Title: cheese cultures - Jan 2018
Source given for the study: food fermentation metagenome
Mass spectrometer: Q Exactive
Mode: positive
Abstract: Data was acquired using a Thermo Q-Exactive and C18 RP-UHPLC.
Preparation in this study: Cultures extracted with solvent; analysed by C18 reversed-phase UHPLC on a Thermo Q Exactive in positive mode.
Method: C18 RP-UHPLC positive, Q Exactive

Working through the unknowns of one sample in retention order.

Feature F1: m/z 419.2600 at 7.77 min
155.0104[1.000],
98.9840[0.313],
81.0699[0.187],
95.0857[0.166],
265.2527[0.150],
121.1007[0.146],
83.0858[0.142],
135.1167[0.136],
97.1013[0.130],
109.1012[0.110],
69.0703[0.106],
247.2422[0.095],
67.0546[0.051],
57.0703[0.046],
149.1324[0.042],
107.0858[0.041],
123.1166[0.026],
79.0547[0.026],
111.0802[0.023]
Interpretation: Small ions: 135.1167 C10H15+, 121.1007 C9H13+, 109.1012 C8H13+, 97.1013 C7H13+, 95.0857 C7H11+, 83.0858 C6H11+, 81.0699 C6H9+, 69.0703 C5H9+, 67.0546 C5H7+.

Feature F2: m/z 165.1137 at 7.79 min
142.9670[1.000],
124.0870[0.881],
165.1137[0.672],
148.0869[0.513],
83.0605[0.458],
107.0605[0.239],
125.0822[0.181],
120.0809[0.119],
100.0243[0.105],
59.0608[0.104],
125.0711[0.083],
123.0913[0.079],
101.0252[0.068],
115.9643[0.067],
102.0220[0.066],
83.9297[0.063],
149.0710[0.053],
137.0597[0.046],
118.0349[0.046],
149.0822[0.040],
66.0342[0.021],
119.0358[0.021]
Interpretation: Ion formula C8H13N4+; adduct and structure open. Estimated probability 1.00.
Peak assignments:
m/z 59.0608 C2H7N2+
m/z 83.0605 C4H7N2+ (loss of C4H6N2)
m/z 107.0605 C6H7N2+ (loss of C2H6N2)
m/z 123.0913 C7H11N2+ (loss of CH2N2)
m/z 124.0870 C6H10N3+ (loss of C2H3N)
m/z 125.0822 C5H9N4+ (loss of C3H4)
m/z 148.0869 C8H10N3+ (loss of NH3)
m/z 165.1137 C8H13N4+ (precursor)

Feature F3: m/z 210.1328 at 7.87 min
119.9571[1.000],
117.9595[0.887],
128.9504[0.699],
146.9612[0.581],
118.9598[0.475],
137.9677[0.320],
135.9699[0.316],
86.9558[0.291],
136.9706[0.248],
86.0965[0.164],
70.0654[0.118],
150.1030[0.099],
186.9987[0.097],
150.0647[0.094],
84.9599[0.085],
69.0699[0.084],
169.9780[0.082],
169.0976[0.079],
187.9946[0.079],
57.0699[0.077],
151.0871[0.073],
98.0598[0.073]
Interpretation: Small ions: 86.0965 C5H12N+, 70.0654 C4H8N+, 69.0699 C5H9+, 57.0699 C4H9+. Possible markers: 86.0965 (leucine or isoleucine immonium).

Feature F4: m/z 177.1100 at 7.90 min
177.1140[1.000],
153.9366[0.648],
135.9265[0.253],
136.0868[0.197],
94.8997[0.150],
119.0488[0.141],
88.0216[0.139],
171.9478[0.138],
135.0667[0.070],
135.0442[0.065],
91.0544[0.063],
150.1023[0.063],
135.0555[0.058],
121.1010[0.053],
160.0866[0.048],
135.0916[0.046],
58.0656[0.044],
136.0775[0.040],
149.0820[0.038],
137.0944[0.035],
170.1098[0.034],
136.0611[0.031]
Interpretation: Small ions: 58.0656 C3H8N+.

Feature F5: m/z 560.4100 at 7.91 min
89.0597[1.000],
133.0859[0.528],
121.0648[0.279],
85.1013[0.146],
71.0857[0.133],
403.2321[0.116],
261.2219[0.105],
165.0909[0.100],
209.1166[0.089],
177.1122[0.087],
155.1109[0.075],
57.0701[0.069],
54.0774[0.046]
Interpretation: Small ions: 133.0859 C6H13O3+, 121.0648 C8H9O+, 89.0597 C4H9O2+, 85.1013 C6H13+, 71.0857 C5H11+, 57.0701 C4H9+. Possible markers: 133.0859 (polyethylene glycol unit), 89.0597 (polyethylene glycol unit).

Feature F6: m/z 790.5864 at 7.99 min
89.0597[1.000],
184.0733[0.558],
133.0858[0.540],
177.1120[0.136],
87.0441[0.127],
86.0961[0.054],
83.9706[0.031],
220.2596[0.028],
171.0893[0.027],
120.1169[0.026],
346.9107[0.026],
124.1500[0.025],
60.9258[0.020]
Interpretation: Small ions: 133.0858 C6H13O3+, 89.0597 C4H9O2+, 87.0441 C4H7O2+, 86.0961 C5H12N+. Possible markers: 133.0858 (polyethylene glycol unit), 89.0597 (polyethylene glycol unit).

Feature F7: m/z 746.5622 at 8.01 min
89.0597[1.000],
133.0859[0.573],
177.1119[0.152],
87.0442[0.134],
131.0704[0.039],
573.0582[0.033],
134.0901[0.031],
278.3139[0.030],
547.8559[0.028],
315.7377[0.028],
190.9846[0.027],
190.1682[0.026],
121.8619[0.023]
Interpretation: Likely formula C37H76O13 ([M+NH4]+, ion C37H80NO13+). Class: Organooxygen compounds. Estimated probability 0.89.
Peak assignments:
m/z 87.0442 C4H7O2+
m/z 89.0597 C4H9O2+
m/z 133.0859 C6H13O3+
m/z 177.1119 C8H17O4+
Ranked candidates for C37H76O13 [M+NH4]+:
CCCCCCCCCCCCCOCCOCCOCCOCCOCCOCCOCCOCCOCCOCCOCCOCCO (46%)
CC(C)CCCCCCCCCCOCCOCCOCCOCCOCCOCCOCCOCCOCCOCCOCCOCCO (4%)
other (50%)

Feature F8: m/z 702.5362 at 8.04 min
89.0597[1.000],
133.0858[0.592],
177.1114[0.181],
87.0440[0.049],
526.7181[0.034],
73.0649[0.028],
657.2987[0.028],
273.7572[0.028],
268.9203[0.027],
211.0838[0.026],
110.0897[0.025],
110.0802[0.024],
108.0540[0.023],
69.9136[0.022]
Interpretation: Best ion formula, uncertain: C35H76NO12+. Estimated probability 0.58.
Peak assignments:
m/z 87.0440 C4H7O2+
m/z 89.0597 C4H9O2+
m/z 133.0858 C6H13O3+
m/z 177.1114 C8H17O4+
Ranked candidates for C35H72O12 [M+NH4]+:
CCCCCCCCCCCCCOCCOCCOCCOCCOCCOCCOCCOCCOCCOCCOCCO (41%)
other (59%)

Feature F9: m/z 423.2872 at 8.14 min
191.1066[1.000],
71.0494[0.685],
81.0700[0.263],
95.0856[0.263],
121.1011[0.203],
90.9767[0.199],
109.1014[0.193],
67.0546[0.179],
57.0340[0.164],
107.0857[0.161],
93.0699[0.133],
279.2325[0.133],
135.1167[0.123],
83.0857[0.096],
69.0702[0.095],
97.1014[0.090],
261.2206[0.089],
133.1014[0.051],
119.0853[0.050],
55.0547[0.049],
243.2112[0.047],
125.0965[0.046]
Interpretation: Tentative formulas, best first: C21H44O6P+ 0.66. Top candidate: [M+H]+ of C21H43O6P. Assuming C21H44O6P+: main product ions: 279.2325 C18H31O2+, 261.2206 C18H29O+, 243.2112 C18H27+, 191.1066 C12H15O2+, 135.1167 C10H15+, 133.1014 C10H13+, 125.0965 C8H13O+, 121.1011 C9H13+, 119.0853 C9H11+, 109.1014 C8H13+, 107.0857 C8H11+, 97.1014 C7H13+, 95.0856 C7H11+, 93.0699 C7H9+, 83.0857 C6H11+, 81.0700 C6H9+, 71.0494 C4H7O+, 69.0702 C5H9+, 67.0546 C5H7+, 57.0340 C3H5O+, 55.0547 C4H7+.

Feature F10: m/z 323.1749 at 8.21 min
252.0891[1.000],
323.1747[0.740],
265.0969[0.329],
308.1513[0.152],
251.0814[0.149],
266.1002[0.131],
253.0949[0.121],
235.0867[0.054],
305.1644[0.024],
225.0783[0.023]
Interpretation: [M+H]+ of C20H22N2O2; a weak lead is 1-(methylamino)-4-(pentylamino)anthracene-9,10-dione, CCCCCNc1ccc(NC)c2c1C(=O)c1ccccc1C2=O or something close to it. Class: Anthracenes. Estimated probability 0.52.
Peak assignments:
m/z 235.0867 C15H11N2O+ (loss of C5H12O)
m/z 251.0814 C15H11N2O2+ (loss of C5H12)
m/z 252.0891 C15H12N2O2+•
m/z 265.0969 C16H13N2O2+ (loss of C4H10)
m/z 308.1513 C19H20N2O2+•
m/z 323.1747 C20H23N2O2+ (precursor)
Ranked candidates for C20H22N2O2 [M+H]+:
1-(methylamino)-4-(pentylamino)anthracene-9,10-dione, CCCCCNc1ccc(NC)c2c1C(=O)c1ccccc1C2=O (13%)
other (87%)

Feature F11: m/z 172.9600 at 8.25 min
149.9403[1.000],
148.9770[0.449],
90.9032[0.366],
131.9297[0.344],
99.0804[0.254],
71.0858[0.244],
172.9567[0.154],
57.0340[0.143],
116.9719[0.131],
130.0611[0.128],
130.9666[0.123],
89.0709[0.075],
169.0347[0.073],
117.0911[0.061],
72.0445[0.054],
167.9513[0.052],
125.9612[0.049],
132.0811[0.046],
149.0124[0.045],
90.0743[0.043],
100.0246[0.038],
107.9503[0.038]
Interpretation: Reads as inorganic or metal-containing ion. Estimated probability 0.80.

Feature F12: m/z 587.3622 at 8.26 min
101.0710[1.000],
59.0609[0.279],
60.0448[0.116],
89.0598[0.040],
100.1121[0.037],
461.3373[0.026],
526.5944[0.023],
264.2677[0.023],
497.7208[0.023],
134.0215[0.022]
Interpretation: Small ions: 101.0710 C4H9N2O+, 60.0448 C2H6NO+, 59.0609 C2H7N2+.

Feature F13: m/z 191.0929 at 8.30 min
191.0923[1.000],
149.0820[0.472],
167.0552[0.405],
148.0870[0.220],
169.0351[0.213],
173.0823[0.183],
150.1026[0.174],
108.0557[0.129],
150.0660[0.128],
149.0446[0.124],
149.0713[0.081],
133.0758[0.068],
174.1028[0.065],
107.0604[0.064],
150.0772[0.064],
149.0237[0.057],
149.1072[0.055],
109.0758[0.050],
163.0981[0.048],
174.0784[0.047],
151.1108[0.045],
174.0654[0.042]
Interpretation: Likely formula C9H10N4O ([M+H]+, ion C9H11N4O+). Estimated probability 0.83.
Peak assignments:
m/z 107.0604 C6H7N2+ (loss of C3H4N2O)
m/z 108.0557 C5H6N3+ (loss of C4H5NO)
m/z 109.0758 C6H9N2+ (loss of C3H2N2O)
m/z 133.0758 C8H9N2+ (loss of CH2N2O)
m/z 148.0870 C8H10N3+ (loss of HNCO)
m/z 149.0713 C8H9N2O+ (loss of CH2N2)
m/z 149.0820 C7H9N4+ (loss of C2H2O)
m/z 150.0660 C7H8N3O+ (loss of C2H3N)
m/z 163.0981 C8H11N4+ (loss of CO)
m/z 173.0823 C9H9N4+ (loss of H2O)
m/z 174.0654 C9H8N3O+ (loss of NH3)
m/z 191.0923 C9H11N4O+ (precursor)

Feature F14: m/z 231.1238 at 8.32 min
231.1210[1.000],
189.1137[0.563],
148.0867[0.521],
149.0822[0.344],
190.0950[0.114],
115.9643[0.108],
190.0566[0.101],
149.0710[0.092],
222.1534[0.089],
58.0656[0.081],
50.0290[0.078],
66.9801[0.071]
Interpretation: Precursor loses C2H2O to 189.1137. Tentative formulas, best first: C12H15N4O+ 0.83. Top candidate: [M+H]+ of C12H14N4O. Assuming C12H15N4O+: fragment formulas: 189.1137 C10H13N4+, 149.0822 C7H9N4+, 149.0710 C8H9N2O+, 148.0867 C8H10N3+, 58.0656 C3H8N+.

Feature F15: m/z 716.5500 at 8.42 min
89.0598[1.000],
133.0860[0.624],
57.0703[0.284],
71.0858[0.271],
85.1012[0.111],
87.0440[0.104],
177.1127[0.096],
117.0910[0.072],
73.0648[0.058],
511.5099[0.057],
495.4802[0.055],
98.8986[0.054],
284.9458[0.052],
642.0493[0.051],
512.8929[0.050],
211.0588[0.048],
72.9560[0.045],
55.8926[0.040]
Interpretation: [M+NH4]+ of C36H74O12; a weak lead is CCCCCCCCCCCCCCOCCOCCOCCOCCOCCOCCOCCOCCOCCOCCOCCO or something close to it. Class: Organooxygen compounds. Estimated probability 0.56.
Peak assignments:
m/z 57.0703 C4H9+
m/z 71.0858 C5H11+
m/z 73.0648 C4H9O+
m/z 85.1012 C6H13+
m/z 87.0440 C4H7O2+
m/z 89.0598 C4H9O2+
m/z 117.0910 C6H13O2+
m/z 133.0860 C6H13O3+
m/z 177.1127 C8H17O4+
m/z 511.5099 C33H67O3+
Ranked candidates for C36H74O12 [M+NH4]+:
CCCCCCCCCCCCCCOCCOCCOCCOCCOCCOCCOCCOCCOCCOCCOCCO (56%)
other (44%)

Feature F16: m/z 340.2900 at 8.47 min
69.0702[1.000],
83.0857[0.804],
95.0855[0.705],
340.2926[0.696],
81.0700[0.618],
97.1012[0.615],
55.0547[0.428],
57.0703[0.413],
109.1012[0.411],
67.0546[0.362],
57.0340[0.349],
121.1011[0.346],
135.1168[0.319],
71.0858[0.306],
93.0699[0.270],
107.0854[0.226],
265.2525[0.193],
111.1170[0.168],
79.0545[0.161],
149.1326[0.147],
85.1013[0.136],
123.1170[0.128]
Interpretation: Small ions: 135.1168 C10H15+, 123.1170 C9H15+, 121.1011 C9H13+, 111.1170 C8H15+, 109.1012 C8H13+, 107.0854 C8H11+, 97.1012 C7H13+, 95.0855 C7H11+, 93.0699 C7H9+, 85.1013 C6H13+, 83.0857 C6H11+, 81.0700 C6H9+, 79.0545 C6H7+, 71.0858 C5H11+, 69.0702 C5H9+, 67.0546 C5H7+, 57.0703 C4H9+, 57.0340 C3H5O+, 55.0547 C4H7+.

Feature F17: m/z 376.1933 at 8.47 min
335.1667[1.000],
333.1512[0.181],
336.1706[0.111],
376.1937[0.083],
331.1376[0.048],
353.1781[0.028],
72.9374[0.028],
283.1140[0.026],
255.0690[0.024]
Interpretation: Tentative formulas, best first: C21H30NO3S+ 0.57. Top candidate: [M+H]+ of C21H29NO3S. Assuming C21H30NO3S+: main product ions: 335.1667 C19H27O3S+, 333.1512 C19H25O3S+, 331.1376 C19H23O3S+.

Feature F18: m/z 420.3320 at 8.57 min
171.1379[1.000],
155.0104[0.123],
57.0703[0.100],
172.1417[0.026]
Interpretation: Likely Triethylene glycol bis(2-ethylhexanoate), CCCCC(CC)C(=O)OCCOCCOCCOC(=O)C(CC)CCCC (C22H42O6, [M+NH4]+). Estimated probability 0.76.
Peak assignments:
m/z 57.0703 C4H9+ (piece *CCCC)
m/z 171.1379 C10H19O2+ (piece *CCOC(=O)C(CC)CCCC)
Ranked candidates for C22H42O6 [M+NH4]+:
Triethylene glycol bis(2-ethylhexanoate), CCCCC(CC)C(=O)OCCOCCOCCOC(=O)C(CC)CCCC (76%)
other (24%)

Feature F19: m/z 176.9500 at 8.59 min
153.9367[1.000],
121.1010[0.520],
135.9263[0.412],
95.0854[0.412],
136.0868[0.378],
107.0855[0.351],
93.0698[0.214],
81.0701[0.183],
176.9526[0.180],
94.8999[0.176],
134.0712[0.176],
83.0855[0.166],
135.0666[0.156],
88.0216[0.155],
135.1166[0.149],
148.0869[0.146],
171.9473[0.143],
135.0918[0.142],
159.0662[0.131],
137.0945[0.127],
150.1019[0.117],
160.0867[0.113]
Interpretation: Unassigned.

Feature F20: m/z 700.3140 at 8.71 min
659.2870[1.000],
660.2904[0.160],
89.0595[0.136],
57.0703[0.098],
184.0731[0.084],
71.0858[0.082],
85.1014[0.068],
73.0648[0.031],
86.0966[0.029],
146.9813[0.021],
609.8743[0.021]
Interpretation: Small ions: 89.0595 C4H9O2+, 85.1014 C6H13+, 71.0858 C5H11+, 57.0703 C4H9+.

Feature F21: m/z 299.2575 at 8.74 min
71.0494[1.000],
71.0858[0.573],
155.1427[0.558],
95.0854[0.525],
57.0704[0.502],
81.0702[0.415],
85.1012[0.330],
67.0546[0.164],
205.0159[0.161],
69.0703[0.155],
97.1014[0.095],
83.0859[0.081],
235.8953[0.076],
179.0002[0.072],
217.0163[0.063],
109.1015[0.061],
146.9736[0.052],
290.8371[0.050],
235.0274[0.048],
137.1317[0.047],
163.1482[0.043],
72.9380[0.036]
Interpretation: Likely formula C18H34O3 ([M+H]+, ion C18H35O3+). Estimated probability 0.70.
Peak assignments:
m/z 57.0704 C4H9+
m/z 67.0546 C5H7+
m/z 69.0703 C5H9+
m/z 71.0494 C4H7O+
m/z 71.0858 C5H11+
m/z 81.0702 C6H9+
m/z 83.0859 C6H11+
m/z 85.1012 C6H13+
m/z 95.0854 C7H11+
m/z 97.1014 C7H13+
m/z 109.1015 C8H13+
m/z 137.1317 C10H17+
m/z 155.1427 C10H19O+
m/z 163.1482 C12H19+

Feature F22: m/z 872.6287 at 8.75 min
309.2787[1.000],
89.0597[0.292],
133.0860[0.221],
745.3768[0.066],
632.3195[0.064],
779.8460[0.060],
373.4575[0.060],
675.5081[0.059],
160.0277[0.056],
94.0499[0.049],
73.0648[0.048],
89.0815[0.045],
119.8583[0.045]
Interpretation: Likely formula C44H86O15 ([M+NH4]+, ion C44H90NO15+). Estimated probability 0.88.
Peak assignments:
m/z 73.0648 C4H9O+
m/z 89.0597 C4H9O2+
m/z 133.0860 C6H13O3+
m/z 309.2787 C20H37O2+
Ranked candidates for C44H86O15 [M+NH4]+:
CCCCCCCCC=CCCCCCCCC(=O)OCCOCCOCCOCCOCCOCCOCCOCCOCCOCCOCCOCCOCCO (in silico) (20%)
other (80%)
